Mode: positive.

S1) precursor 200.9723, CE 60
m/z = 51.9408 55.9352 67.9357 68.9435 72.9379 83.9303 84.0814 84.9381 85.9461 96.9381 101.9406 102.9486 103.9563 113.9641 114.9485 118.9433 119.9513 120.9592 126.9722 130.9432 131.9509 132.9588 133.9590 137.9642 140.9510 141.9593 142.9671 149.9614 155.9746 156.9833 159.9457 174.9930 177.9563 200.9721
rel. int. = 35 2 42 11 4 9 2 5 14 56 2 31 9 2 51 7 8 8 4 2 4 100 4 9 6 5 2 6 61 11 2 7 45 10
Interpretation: Reads as inorganic or metal-containing ion. Estimated probability 0.80. It comes off at 2.0 min.

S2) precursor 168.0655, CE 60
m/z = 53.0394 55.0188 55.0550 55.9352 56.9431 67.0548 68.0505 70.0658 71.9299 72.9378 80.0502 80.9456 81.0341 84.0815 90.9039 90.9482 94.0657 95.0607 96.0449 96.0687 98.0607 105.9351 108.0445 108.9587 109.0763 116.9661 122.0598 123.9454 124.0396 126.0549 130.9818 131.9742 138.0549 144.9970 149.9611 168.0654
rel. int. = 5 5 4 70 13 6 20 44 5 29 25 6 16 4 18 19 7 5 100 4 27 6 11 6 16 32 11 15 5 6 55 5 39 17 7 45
ann = [C4H5+] [C3H3O+] [C4H7+] - - [C5H7+] [C4H6N+] [C4H8N+ (loss of C4H2O3)] - - [C5H6N+ (loss of C3H4O3)] - [C5H5O+ (loss of C3H5NO2)] [C5H10N+ (loss of C3O3)] - - [C6H8N+ (loss of C2H2O3)] - [C5H6NO+ (loss of C3H4O2)] - [C5H8NO+ (loss of C3H2O2)] - [C6H6NO+ (loss of C2H4O2)] - - - [C7H8NO+ (loss of CH2O2)] - [C6H6NO2+ (loss of C2H4O)] [C6H8NO2+ (loss of C2H2O)] - - [C7H8NO2+ (loss of CH2O)] - - [C8H10NO3+ (precursor)]
Interpretation: Best ion formula, uncertain: C8H10NO3+. Estimated probability 0.53. It comes off at 1.8 min.

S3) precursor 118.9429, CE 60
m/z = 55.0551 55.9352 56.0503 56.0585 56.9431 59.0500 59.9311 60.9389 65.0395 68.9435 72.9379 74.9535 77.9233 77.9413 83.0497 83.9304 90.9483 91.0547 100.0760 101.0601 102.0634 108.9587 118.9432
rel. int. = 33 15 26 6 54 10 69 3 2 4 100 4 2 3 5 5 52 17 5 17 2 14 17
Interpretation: Reads as inorganic or metal-containing ion. Estimated probability 0.80. It comes off at 2.1 min.

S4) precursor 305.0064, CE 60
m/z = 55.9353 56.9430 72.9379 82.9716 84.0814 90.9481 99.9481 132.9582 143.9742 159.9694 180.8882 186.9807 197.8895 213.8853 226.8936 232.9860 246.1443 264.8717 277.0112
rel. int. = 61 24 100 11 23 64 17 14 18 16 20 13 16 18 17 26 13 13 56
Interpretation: Reads as inorganic or metal-containing ion. Estimated probability 0.80. It comes off at 2.0 min.

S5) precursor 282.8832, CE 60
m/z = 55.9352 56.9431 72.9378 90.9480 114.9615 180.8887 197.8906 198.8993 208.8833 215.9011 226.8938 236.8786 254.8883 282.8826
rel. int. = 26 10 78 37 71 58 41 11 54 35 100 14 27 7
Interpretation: Reads as inorganic or metal-containing ion. Estimated probability 0.80. It comes off at 2.1 min.

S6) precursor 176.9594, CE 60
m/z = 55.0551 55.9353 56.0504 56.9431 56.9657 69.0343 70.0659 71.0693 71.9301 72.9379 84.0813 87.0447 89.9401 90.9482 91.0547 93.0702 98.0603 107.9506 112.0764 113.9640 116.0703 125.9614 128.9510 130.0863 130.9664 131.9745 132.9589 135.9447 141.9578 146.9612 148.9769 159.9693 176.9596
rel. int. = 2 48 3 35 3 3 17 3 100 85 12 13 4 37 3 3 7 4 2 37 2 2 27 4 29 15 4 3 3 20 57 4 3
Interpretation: Reads as inorganic or metal-containing ion. Estimated probability 0.80. It comes off at 1.9 min.

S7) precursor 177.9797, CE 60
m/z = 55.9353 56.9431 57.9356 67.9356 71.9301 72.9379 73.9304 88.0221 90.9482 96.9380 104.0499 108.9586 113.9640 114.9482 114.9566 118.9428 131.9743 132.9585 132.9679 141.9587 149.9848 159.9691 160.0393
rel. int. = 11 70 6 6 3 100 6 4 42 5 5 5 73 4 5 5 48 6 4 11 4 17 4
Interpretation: Reads as inorganic or metal-containing ion. Estimated probability 0.80. It comes off at 2.1 min.

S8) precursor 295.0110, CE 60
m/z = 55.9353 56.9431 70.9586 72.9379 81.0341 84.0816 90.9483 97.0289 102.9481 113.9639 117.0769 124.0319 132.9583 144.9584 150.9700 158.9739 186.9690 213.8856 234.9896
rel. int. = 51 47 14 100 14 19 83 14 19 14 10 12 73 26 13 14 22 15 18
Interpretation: Reads as inorganic or metal-containing ion. Estimated probability 0.80. It comes off at 1.9 min.

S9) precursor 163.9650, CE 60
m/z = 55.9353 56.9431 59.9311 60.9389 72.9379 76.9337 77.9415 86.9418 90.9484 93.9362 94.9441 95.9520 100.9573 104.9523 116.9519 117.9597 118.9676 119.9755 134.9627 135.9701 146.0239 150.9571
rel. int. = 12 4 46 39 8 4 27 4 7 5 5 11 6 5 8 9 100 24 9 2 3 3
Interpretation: Reads as inorganic or metal-containing ion. Estimated probability 0.80. It comes off at 2.0 min.

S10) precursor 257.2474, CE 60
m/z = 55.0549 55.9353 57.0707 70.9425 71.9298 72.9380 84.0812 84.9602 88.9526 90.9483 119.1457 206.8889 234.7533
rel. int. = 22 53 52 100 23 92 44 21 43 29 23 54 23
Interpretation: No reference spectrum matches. No confident formula. Fragments with one fitting formula: 55.0549 C4H7+. It comes off at 2.1 min.

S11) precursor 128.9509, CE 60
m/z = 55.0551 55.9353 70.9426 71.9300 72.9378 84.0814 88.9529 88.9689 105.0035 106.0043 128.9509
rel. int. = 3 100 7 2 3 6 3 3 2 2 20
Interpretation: Reads as inorganic or metal-containing ion. Estimated probability 0.80. It comes off at 2.0 min.

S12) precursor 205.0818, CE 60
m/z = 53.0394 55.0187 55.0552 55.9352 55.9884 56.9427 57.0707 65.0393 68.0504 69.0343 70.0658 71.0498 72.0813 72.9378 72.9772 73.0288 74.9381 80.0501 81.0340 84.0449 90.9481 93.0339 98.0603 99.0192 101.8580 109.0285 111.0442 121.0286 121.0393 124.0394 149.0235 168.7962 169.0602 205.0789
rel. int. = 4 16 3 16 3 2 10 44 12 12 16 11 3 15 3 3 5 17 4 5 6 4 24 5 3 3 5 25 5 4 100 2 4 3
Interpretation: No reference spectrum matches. No confident formula. Fragments with one fitting formula: 98.0603 C5H8NO+, 80.0501 C5H6N+, 71.0498 C4H7O+, 70.0658 C4H8N+, 69.0343 C4H5O+, 65.0393 C5H5+. Often a marker: 70.0658 (proline immonium); isomers are possible. It comes off at 2.0 min.

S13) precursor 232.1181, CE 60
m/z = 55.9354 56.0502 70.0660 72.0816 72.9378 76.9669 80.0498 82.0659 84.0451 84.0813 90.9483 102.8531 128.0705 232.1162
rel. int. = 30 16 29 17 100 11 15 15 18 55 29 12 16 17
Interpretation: Best ion formula, uncertain: C10H18NO5+. The call may need more than this one scan. It comes off at 1.9 min.

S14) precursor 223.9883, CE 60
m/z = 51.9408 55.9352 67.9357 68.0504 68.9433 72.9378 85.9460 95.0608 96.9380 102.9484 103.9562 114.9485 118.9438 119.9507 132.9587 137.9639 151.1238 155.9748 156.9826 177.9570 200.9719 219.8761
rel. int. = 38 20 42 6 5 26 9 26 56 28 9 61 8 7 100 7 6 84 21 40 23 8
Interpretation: Reads as inorganic or metal-containing ion. Estimated probability 0.80. It comes off at 2.0 min.

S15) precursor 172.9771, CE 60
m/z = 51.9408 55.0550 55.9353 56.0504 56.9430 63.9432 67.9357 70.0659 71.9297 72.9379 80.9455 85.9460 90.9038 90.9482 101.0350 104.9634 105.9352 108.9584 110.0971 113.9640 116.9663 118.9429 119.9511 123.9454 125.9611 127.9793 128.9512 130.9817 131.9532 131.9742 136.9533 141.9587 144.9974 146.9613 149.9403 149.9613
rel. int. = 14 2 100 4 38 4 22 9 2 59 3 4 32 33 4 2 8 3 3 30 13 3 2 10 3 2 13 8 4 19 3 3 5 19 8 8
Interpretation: Reads as inorganic or metal-containing ion. Estimated probability 0.80. It comes off at 2.0 min.

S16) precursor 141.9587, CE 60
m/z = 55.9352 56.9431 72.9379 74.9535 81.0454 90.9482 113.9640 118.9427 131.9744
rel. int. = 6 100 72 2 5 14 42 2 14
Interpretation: Reads as inorganic or metal-containing ion. Estimated probability 0.80. It comes off at 2.0 min.

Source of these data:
Species: Rattus norvegicus
Instrument: Thermo Q Exactive Orbitrap
Preparation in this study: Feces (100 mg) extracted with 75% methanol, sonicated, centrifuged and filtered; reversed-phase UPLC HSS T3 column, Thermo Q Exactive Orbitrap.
Health: CCl4-induced liver fibrosis
Time: 2 weeks
Material: feces
Treatment: Rhododendron molle extract
Dose: 0.315 g/kg body weight
Project: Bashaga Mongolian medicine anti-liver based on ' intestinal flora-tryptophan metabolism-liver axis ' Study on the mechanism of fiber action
